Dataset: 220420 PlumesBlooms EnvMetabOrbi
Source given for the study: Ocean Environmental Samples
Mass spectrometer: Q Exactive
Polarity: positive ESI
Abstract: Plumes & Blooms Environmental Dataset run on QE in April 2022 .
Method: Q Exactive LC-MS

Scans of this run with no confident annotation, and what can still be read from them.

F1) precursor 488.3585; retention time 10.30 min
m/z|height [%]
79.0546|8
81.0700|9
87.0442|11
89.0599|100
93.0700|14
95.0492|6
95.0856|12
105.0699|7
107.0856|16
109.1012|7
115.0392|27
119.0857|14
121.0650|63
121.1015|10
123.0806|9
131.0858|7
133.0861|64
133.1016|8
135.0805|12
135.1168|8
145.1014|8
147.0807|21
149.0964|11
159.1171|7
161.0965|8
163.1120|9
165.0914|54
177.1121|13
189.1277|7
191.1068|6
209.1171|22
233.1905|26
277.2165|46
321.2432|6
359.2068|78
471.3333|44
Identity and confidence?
Tentatively CC(C)(C)CC(C)(C)c1ccc(OCCOCCOCCOCCOCCOCCO)cc1 (C26H46O7, [M+NH4]+). Likely class: Benzene and substituted derivatives.
Peak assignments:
- 471.3333 C26H47O7+
- 359.2068 C18H31O7+
- 233.1905 C16H25O+
- 209.1171 C12H17O3+
- 191.1068 C12H15O2+
- 189.1277 C13H17O+
- 165.0914 C10H13O2+
- 163.1120 C11H15O+
- 161.0965 C11H13O+
- 159.1171 C12H15+
- 149.0964 C10H13O+
- 147.0807 C10H11O+
- 145.1014 C11H13+
- 135.1168 C10H15+
- 135.0805 C9H11O+
- 133.1016 C10H13+
- 131.0858 C10H11+
- 123.0806 C8H11O+
- 121.1015 C9H13+
- 121.0650 C8H9O+
- 119.0857 C9H11+
- 115.0392 C5H7O3+
- 109.1012 C8H13+
- 107.0856 C8H11+
- 105.0699 C8H9+
- 95.0856 C7H11+
- 95.0492 C6H7O+
- 93.0700 C7H9+
- 87.0442 C4H7O2+
- 81.0700 C6H9+
- 79.0546 C6H7+
Chance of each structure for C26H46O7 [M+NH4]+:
- CC(C)(C)CC(C)(C)c1ccc(OCCOCCOCCOCCOCCOCCO)cc1: 51%
- none of these: 49%

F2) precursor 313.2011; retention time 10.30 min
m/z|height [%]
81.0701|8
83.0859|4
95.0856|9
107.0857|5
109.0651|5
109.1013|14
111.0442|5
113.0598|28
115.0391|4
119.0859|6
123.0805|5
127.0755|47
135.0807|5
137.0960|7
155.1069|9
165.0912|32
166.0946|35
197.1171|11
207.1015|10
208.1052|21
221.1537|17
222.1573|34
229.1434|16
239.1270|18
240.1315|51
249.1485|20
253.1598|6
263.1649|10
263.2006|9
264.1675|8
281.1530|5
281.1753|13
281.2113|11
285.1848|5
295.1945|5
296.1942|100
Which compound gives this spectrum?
Tentative composition C17H29O5+. A better scan would help confirm this.

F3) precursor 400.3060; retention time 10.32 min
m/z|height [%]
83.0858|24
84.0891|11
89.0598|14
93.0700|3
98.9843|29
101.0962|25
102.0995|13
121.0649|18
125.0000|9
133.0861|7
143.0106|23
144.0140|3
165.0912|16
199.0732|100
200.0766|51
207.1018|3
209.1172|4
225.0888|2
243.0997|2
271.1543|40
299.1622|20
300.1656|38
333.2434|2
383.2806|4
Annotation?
Ion C22H42NO5+, likely [M+NH4]+ of C22H38O5; structure open. Much of the strong signal is not assigned to this ion.

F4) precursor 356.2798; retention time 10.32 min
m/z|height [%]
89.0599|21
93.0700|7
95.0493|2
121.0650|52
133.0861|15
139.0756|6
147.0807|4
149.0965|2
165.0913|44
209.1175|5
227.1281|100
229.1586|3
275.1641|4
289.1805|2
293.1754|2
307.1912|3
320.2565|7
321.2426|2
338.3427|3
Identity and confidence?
Tentatively CC(C)(C)CC(C)(C)c1ccc(OCCOCCOCCO)cc1 (C20H34O4, [M+NH4]+).
Peak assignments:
- 227.1281 C12H19O4+
- 165.0913 C10H13O2+
- 139.0756 C8H11O2+
- 121.0650 C8H9O+
- 93.0700 C7H9+
Chance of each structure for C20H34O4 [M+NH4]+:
- CC(C)(C)CC(C)(C)c1ccc(OCCOCCOCCO)cc1: 62%
- CCCCCC(C)(C)c1ccc(OCCOCCOCCO)cc1: 6%
- none of these: 32%

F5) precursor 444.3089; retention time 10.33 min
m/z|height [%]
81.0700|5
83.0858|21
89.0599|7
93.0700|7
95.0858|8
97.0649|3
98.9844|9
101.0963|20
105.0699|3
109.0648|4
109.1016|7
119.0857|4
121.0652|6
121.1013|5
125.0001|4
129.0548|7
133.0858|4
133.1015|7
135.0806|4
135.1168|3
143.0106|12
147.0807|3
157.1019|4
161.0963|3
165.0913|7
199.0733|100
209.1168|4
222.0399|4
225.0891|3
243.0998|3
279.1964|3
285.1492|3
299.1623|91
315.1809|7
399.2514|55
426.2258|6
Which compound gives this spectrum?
Ion C20H47NO7P+, likely [M+NH4]+ of C20H43O7P; structure open.
Peak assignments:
- 399.2514 C18H40O7P+
- 299.1623 C12H28O6P+
- 209.1168 C12H17O3+
- 199.0733 C6H16O5P+
- 165.0913 C10H13O2+
- 143.0106 C2H8O5P+
- 135.0806 C9H11O+
- 133.1015 C10H13+
- 129.0548 C6H9O3+
- 125.0001 C2H6O4P+
- 121.1013 C9H13+
- 121.0652 C8H9O+
- 119.0857 C9H11+
- 109.1016 C8H13+
- 101.0963 C6H13O+
- 98.9844 H4O4P+
- 95.0858 C7H11+
- 93.0700 C7H9+
- 89.0599 C4H9O2+
- 83.0858 C6H11+
- 81.0700 C6H9+
Chance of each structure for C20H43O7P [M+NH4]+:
- CCCCCCOCCOP(=O)(OCCOCCCC)OCCOCCCC (in silico): 10%
- none of these: 90%

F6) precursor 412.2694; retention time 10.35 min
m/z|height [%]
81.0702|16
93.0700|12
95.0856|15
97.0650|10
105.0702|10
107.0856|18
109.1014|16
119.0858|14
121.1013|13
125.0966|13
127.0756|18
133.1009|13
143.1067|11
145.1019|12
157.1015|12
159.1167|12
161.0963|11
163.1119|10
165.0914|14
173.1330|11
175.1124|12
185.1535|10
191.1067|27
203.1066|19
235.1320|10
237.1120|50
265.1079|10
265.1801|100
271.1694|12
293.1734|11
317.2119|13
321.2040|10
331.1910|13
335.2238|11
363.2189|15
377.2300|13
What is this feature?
Tentative composition C22H38NO6+.
Peak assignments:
- 331.1910 C20H27O4+
- 317.2119 C20H29O3+
- 265.1801 C16H25O3+
- 237.1120 C13H17O4+
- 203.1066 C13H15O2+
- 191.1067 C12H15O2+
- 185.1535 C11H21O2+
- 175.1124 C12H15O+
- 173.1330 C13H17+
- 165.0914 C10H13O2+
- 163.1119 C11H15O+
- 161.0963 C11H13O+
- 159.1167 C12H15+
- 157.1015 C12H13+
- 145.1019 C11H13+
- 143.1067 C8H15O2+
- 133.1009 C10H13+
- 127.0756 C7H11O2+
- 125.0966 C8H13O+
- 121.1013 C9H13+
- 119.0858 C9H11+
- 109.1014 C8H13+
- 107.0856 C8H11+
- 105.0702 C8H9+
- 97.0650 C6H9O+
- 95.0856 C7H11+
- 93.0700 C7H9+
- 81.0702 C6H9+

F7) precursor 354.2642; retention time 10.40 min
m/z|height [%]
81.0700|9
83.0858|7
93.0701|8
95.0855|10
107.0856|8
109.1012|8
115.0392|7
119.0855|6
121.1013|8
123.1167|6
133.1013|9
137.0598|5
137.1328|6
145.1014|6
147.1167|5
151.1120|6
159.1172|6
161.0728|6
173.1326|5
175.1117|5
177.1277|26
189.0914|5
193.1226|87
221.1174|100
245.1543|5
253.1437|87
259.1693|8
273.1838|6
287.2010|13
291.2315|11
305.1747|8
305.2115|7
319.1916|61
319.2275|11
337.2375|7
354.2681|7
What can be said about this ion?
Ion C20H36NO4+, likely [M+NH4]+ of C20H32O4; structure open.
Peak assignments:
- 354.2681 precursor
- 337.2375 C20H33O4+
- 319.2275 C20H31O3+
- 305.2115 C19H29O3+
- 291.2315 C19H31O2+
- 287.2010 C19H27O2+
- 259.1693 C17H23O2+
- 253.1437 C14H21O4+
- 193.1226 C12H17O2+
- 189.0914 C12H13O2+
- 177.1277 C12H17O+
- 175.1117 C12H15O+
- 173.1326 C13H17+
- 159.1172 C12H15+
- 151.1120 C10H15O+
- 147.1167 C11H15+
- 145.1014 C11H13+
- 137.1328 C10H17+
- 137.0598 C8H9O2+
- 133.1013 C10H13+
- 123.1167 C9H15+
- 121.1013 C9H13+
- 119.0855 C9H11+
- 115.0392 C5H7O3+
- 109.1012 C8H13+
- 107.0856 C8H11+
- 95.0855 C7H11+
- 93.0701 C7H9+
- 83.0858 C6H11+
- 81.0700 C6H9+

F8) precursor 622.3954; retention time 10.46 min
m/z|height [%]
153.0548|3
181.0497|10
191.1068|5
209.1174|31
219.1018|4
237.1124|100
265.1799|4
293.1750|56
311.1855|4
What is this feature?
Tentative composition C34H56NO9+.
Peak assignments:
- 311.1855 C17H27O5+
- 293.1750 C17H25O4+
- 265.1799 C16H25O3+
- 237.1124 C13H17O4+
- 219.1018 C13H15O3+
- 209.1174 C12H17O3+
- 191.1068 C12H15O2+
- 181.0497 C9H9O4+
